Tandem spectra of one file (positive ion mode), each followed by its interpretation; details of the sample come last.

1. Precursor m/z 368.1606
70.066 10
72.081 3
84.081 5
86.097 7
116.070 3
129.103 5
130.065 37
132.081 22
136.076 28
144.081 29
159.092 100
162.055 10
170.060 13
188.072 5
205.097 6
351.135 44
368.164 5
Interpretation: [M+H]+ of C20H21N3O4; probably Tryptophyltyrosine, NC(Cc1c[nH]c2ccccc12)C(=O)NC(Cc1ccc(O)cc1)C(=O)O or a near isomer. Likely class: Carboxylic acids and derivatives. (p = 0.71). Retention 3.8 min.
Ranked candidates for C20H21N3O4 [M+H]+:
- 71% Tryptophyltyrosine, NC(Cc1c[nH]c2ccccc12)C(=O)NC(Cc1ccc(O)cc1)C(=O)O
- 4% YW dipeptide, NC(Cc1ccc(O)cc1)C(=O)NC(Cc1c[nH]c2ccccc12)C(=O)O
- 25% other
Annotated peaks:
- 368.164 C20H22N3O4+ precursor
- 351.135 C20H19N2O4+
- 205.097 C11H13N2O2+
- 188.072 C11H10NO2+
- 170.060 C11H8NO+
- 162.055 C9H8NO2+
- 159.092 C10H11N2+
- 144.081 C10H10N+
- 136.076 C8H10NO+
- 132.081 C9H10N+
- 130.065 C9H8N+
- 129.103 C6H13N2O+
- 86.097 C5H12N+
- 84.081 C5H10N+
- 70.066 C4H8N+

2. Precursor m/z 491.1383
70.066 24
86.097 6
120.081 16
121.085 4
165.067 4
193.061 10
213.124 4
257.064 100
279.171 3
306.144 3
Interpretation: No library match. No formula scored well. Fragments with one fitting formula: 120.081 C8H10N+, 86.097 C5H12N+, 70.066 C4H8N+. Often a marker: 120.081 (phenylalanine immonium), 70.066 (proline immonium); isomers are possible. Retention 3.8 min.

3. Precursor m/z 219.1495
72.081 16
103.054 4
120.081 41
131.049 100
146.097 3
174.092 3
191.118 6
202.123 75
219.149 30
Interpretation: Tentatively Cinnamoyl putrescin, NCCCCNC(=O)C=Cc1ccccc1 (C13H18N2O, [M+H]+). Likely class: Cinnamic acids and derivatives. (p = 0.66). Retention 3.5 min.
Ranked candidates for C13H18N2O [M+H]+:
- 66% Cinnamoyl putrescin, NCCCCNC(=O)C=Cc1ccccc1
- 34% other
Annotated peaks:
- 219.149 C13H19N2O+ precursor
- 202.123 C13H16NO+
- 191.118 C11H15N2O+
- 131.049 C9H7O+
- 120.081 C8H10N+
- 103.054 C8H7+
- 72.081 C4H10N+

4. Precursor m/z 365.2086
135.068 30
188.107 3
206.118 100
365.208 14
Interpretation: Ion C19H29N2O5+, likely [M+H]+ of C19H28N2O5; structure open. (p = 0.78). Retention 3.5 min.
Annotated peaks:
- 365.208 C19H29N2O5+ precursor
- 206.118 C12H16NO2+
- 135.068 C8H9NO+•

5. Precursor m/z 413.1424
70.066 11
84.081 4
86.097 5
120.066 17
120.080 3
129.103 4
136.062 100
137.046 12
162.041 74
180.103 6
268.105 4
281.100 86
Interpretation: [M+H]+ of C15H20N6O8, probably N6-Threonylcarbamoyladenosine, CC(O)C(NC(=O)Nc1ncnc2c1ncn2C1OC(CO)C(O)C1O)C(=O)O. Likely class: Purine nucleosides. (p = 0.75). Retention 3.6 min.
Ranked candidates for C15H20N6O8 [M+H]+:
- 75% N6-Threonylcarbamoyladenosine, CC(O)C(NC(=O)Nc1ncnc2c1ncn2C1OC(CO)C(O)C1O)C(=O)O
- 25% other
Annotated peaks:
- 281.100 C10H13N6O4+
- 268.105 C10H14N5O4+
- 180.103 C10H14NO2+
- 162.041 C6H4N5O+
- 137.046 C5H5N4O+
- 136.062 C5H6N5+ protonated adenine
- 120.066 C4H10NO3+
- 86.097 C5H12N+
- 70.066 C4H8N+

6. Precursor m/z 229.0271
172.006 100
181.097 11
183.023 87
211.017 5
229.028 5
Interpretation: Ion C8H9N2O4S+, likely [M+H]+ of C8H8N2O4S; structure open. Likely class: Carboxylic acids and derivatives. (p = 0.87). Retention 3.7 min.
Ranked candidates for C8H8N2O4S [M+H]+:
- 20% CC(=O)c1nc(C(=O)NCC(=O)O)cs1 (in silico)
- 80% other
Annotated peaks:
- 229.028 C8H9N2O4S+ precursor
- 211.017 C8H7N2O3S+
- 183.023 C7H7N2O2S+
- 172.006 C6H6NO3S+

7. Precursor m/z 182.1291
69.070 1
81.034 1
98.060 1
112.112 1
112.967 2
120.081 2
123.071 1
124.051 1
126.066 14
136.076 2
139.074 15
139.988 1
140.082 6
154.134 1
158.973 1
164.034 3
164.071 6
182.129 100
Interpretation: Ion C9H16N3O+, likely [M+H]+ of C9H15N3O; structure open. (p = 0.84). Retention 3.3 min.
Annotated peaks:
- 182.129 C9H16N3O+ precursor
- 154.134 C8H16N3+
- 140.082 C6H10N3O+
- 139.074 C6H9N3O+•
- 136.076 C8H10NO+
- 126.066 C5H8N3O+
- 124.051 C5H6N3O+
- 120.081 C8H10N+
- 112.112 C7H14N+
- 98.060 C5H8NO+
- 81.034 C5H5O+
- 69.070 C5H9+

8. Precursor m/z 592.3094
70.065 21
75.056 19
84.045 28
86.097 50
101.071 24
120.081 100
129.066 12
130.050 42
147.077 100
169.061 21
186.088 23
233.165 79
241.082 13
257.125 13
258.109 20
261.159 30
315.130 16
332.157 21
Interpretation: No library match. No formula scored well. Fragments with one fitting formula: 169.061 C7H9N2O3+, 147.077 C5H11N2O3+, 130.050 C5H8NO3+, 129.066 C5H9N2O2+, 120.081 C8H10N+, 101.071 C4H9N2O+, 86.097 C5H12N+, 84.045 C4H6NO+, 75.056 C2H7N2O+, 70.065 C4H8N+. Often a marker: 120.081 (phenylalanine immonium), 86.097 (leucine or isoleucine immonium), 84.045 (glutamate or glutamine fragment); isomers are possible. Retention 3.5 min.

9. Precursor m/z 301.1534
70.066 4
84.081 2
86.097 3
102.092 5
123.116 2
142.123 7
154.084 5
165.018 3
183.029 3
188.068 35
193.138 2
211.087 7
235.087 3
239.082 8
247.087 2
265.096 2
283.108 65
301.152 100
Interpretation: Tentative composition C15H22N2NaO3+. Another ion of the same compound would help confirm this. Retention 3.7 min.

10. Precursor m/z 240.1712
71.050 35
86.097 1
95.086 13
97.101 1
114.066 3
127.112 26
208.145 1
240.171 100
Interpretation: Tentative composition C12H22N3O2+. (p = 0.55). Retention 3.7 min.
Annotated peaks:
- 240.171 C12H22N3O2+ precursor
- 127.112 C8H15O+
- 114.066 C4H8N3O+
- 95.086 C7H11+
- 71.050 C4H7O+

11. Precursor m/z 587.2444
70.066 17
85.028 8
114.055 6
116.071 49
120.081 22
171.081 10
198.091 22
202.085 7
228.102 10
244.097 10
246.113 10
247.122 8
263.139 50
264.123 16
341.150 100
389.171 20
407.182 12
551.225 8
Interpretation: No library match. No formula scored well. Precursor loses C6H12O6 to 407.182, C12H20O10 to 263.139. Fragments with one fitting formula: 120.081 C8H10N+, 116.071 C5H10NO2+, 114.055 C5H8NO2+, 85.028 C4H5O2+, 70.066 C4H8N+. Often a marker: 120.081 (phenylalanine immonium), 70.066 (proline immonium); isomers are possible. Retention 3.4 min.

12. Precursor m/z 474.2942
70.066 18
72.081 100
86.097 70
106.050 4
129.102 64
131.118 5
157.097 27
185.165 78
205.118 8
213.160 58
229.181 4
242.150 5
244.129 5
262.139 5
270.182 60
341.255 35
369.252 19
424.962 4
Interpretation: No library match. No formula scored well. Fragments with one fitting formula: 157.097 C7H13N2O2+, 129.102 C6H13N2O+, 86.097 C5H12N+, 72.081 C4H10N+, 70.066 C4H8N+. Often a marker: 86.097 (leucine or isoleucine immonium), 70.066 (proline immonium); isomers are possible. Retention 3.4 min.

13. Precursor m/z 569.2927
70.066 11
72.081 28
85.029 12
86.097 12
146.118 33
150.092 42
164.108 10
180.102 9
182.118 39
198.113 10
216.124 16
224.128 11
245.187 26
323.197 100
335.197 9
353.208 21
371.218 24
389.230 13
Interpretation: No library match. No formula scored well. Precursor loses C6H12O6 to 389.230, C12H20O10 to 245.187. Fragments with one fitting formula: 164.108 C10H14NO+, 150.092 C9H12NO+, 146.118 C7H16NO2+, 86.097 C5H12N+, 85.029 C4H5O2+, 72.081 C4H10N+, 70.066 C4H8N+. Retention 3.3 min.

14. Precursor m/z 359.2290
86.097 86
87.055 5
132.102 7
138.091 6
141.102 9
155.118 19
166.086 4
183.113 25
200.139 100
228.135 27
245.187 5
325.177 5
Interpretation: Tentatively Asn-Leu-Ile, CCC(C)C(NC(=O)C(CC(C)C)NC(=O)C(N)CC(N)=O)C(=O)O or a related isomer (C16H30N4O5, [M+H]+). Likely class: Polypeptides. (p = 0.52). Retention 3.8 min.
Annotated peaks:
- 245.187 C12H25N2O3+
- 228.135 C10H18N3O3+
- 200.139 C9H18N3O2+
- 183.113 C9H15N2O2+
- 155.118 C8H15N2O+
- 141.102 C7H13N2O+
- 138.091 C8H12NO+
- 132.102 C6H14NO2+
- 87.055 C3H7N2O+
- 86.097 C5H12N+

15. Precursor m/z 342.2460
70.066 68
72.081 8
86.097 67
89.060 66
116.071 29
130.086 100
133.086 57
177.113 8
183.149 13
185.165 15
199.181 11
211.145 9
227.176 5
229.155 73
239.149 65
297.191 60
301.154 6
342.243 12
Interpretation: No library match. No formula scored well. Fragments with one fitting formula: 133.086 C6H13O3+, 130.086 C6H12NO2+, 116.071 C5H10NO2+, 89.060 C4H9O2+, 86.097 C5H12N+, 72.081 C4H10N+, 70.066 C4H8N+. Often a marker: 133.086 (polyethylene glycol unit), 89.060 (polyethylene glycol unit), 86.097 (leucine or isoleucine immonium); isomers are possible. Retention 3.7 min.

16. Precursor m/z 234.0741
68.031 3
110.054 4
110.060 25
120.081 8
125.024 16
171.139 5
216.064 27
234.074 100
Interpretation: Tentative composition C10H13NNaO4+. (p = 0.71). Retention 3.8 min.
Annotated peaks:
- 234.074 C10H13NNaO4+ precursor
- 216.064 C10H11NNaO3+
- 125.024 C6H5O3+
- 120.081 C8H10N+
- 110.060 C6H8NO+

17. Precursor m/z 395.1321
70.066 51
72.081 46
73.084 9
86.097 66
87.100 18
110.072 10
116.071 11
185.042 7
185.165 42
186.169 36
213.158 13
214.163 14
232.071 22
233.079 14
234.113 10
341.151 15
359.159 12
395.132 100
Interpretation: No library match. No formula scored well. Precursor loses C6H10O5 to 233.079. Fragments with one fitting formula: 116.071 C5H10NO2+, 110.072 C5H8N3+, 86.097 C5H12N+, 72.081 C4H10N+, 70.066 C4H8N+. Often a marker: 86.097 (leucine or isoleucine immonium), 70.066 (proline immonium); isomers are possible. Retention 3.6 min.

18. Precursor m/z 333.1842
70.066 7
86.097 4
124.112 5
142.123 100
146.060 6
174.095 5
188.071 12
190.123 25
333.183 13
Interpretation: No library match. Candidate ion formulas, none certain: C15H29N2O4S+, score 0.38. Fragments with one fitting formula: 142.123 C8H16NO+, 70.066 C4H8N+. Retention 3.6 min.

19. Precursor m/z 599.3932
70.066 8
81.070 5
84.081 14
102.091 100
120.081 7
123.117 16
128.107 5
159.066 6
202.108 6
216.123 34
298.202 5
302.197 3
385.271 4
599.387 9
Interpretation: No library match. No formula scored well. Fragments with one fitting formula: 123.117 C9H15+, 120.081 C8H10N+, 102.091 C5H12NO+, 84.081 C5H10N+, 81.070 C6H9+, 70.066 C4H8N+. Retention 3.8 min.

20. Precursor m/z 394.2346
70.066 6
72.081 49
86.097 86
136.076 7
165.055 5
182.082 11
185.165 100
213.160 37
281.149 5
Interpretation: Tentatively Leu-Val-Tyr, CC(C)CC(N)C(=O)NC(C(=O)NC(Cc1ccc(O)cc1)C(=O)O)C(C)C or a related isomer (C20H31N3O5, [M+H]+). Likely class: Polypeptides. (p = 0.52). Retention 3.6 min.
Ranked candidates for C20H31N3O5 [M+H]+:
- 41% Leu-Val-Tyr, CC(C)CC(N)C(=O)NC(C(=O)NC(Cc1ccc(O)cc1)C(=O)O)C(C)C
- 12% Ile-Val-Tyr, CCC(C)C(N)C(=O)NC(C(=O)NC(Cc1ccc(O)cc1)C(=O)O)C(C)C
- 47% other
Annotated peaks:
- 281.149 C14H21N2O4+
- 213.160 C11H21N2O2+
- 185.165 C10H21N2O+
- 182.082 C9H12NO3+
- 165.055 C9H9O3+
- 136.076 C8H10NO+
- 86.097 C5H12N+
- 72.081 C4H10N+
- 70.066 C4H8N+

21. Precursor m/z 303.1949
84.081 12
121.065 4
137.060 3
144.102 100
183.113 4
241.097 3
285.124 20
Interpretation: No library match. No formula scored well. Fragments with one fitting formula: 84.081 C5H10N+. Retention 3.4 min.

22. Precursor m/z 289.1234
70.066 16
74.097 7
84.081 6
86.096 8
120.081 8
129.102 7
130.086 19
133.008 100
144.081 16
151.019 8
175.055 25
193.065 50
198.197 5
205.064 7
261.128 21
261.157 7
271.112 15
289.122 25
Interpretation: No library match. No formula scored well. Precursor loses H2O to 271.112, CO to 261.128. Fragments with one fitting formula: 144.081 C10H10N+, 130.086 C6H12NO2+, 129.102 C6H13N2O+, 120.081 C8H10N+, 86.096 C5H12N+, 84.081 C5H10N+, 74.097 C4H12N+, 70.066 C4H8N+. Often a marker: 70.066 (proline immonium); isomers are possible. Retention 3.3 min.

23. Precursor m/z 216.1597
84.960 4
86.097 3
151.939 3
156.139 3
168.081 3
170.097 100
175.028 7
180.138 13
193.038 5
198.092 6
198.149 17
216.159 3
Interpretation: Tentative composition C11H22NO3+. Much of the strong signal is not assigned to this ion. Retention 3.7 min.

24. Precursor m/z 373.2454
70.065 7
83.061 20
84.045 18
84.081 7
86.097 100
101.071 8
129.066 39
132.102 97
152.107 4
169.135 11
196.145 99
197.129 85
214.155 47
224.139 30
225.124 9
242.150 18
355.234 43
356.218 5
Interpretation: Tentatively Gln-Leu-Ile, CCC(C)C(NC(=O)C(CC(C)C)NC(=O)C(N)CCC(N)=O)C(=O)O or a related isomer (C17H32N4O5, [M+H]+). Likely class: Carboxylic acids and derivatives. (p = 0.52). Retention 3.3 min.
Ranked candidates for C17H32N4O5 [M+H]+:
- 13% Gln-Ile-Leu, CCC(C)C(NC(=O)C(N)CCC(N)=O)C(=O)NC(CC(C)C)C(=O)O
- 12% Gln-Leu-Leu, CC(C)CC(NC(=O)C(CC(C)C)NC(=O)C(N)CCC(N)=O)C(=O)O
- 8% Gln-Leu-Ile, CCC(C)C(NC(=O)C(CC(C)C)NC(=O)C(N)CCC(N)=O)C(=O)O
- 6% Gln-Ile-Ile, CCC(C)C(NC(=O)C(NC(=O)C(N)CCC(N)=O)C(C)CC)C(=O)O
- 61% other
Annotated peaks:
- 356.218 C17H30N3O5+
- 355.234 C17H31N4O4+
- 242.150 C11H20N3O3+
- 225.124 C11H17N2O3+
- 224.139 C11H18N3O2+
- 214.155 C10H20N3O2+
- 197.129 C10H17N2O2+
- 196.145 C10H18N3O+
- 169.135 C9H17N2O+
- 152.107 C9H14NO+
- 132.102 C6H14NO2+
- 129.066 C5H9N2O2+
- 101.071 C4H9N2O+
- 86.097 C5H12N+
- 84.081 C5H10N+
- 84.045 C4H6NO+
- 83.061 C4H7N2+
- 70.065 C4H8N+

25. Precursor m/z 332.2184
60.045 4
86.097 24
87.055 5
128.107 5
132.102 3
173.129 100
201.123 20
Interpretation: Tentatively Ser-Ile-Leu, CCC(C)C(NC(=O)C(N)CO)C(=O)NC(CC(C)C)C(=O)O or a related isomer (C15H29N3O5, [M+H]+). Likely class: Carboxylic acids and derivatives. (p = 0.51). Retention 3.5 min.
Ranked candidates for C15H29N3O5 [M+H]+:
- 16% Ser-Ile-Ile, CCC(C)C(NC(=O)C(NC(=O)C(N)CO)C(C)CC)C(=O)O
- 10% Ser-Ile-Leu, CCC(C)C(NC(=O)C(N)CO)C(=O)NC(CC(C)C)C(=O)O
- 4% Ser-Leu-Leu, CC(C)CC(NC(=O)C(CC(C)C)NC(=O)C(N)CO)C(=O)O
- 4% Ser-Leu-Ile, CCC(C)C(NC(=O)C(CC(C)C)NC(=O)C(N)CO)C(=O)O
- 66% other
Annotated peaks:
- 201.123 C9H17N2O3+
- 173.129 C8H17N2O2+
- 128.107 C7H14NO+
- 87.055 C3H7N2O+
- 86.097 C5H12N+
- 60.045 C2H6NO+

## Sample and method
MS platform: Q Exactive
This injection: extract: methanol-water 1:1; material: Burger; method: reverse phase C18, positive ESI, Q Exactive
Dataset: Burger ingredients common human diet
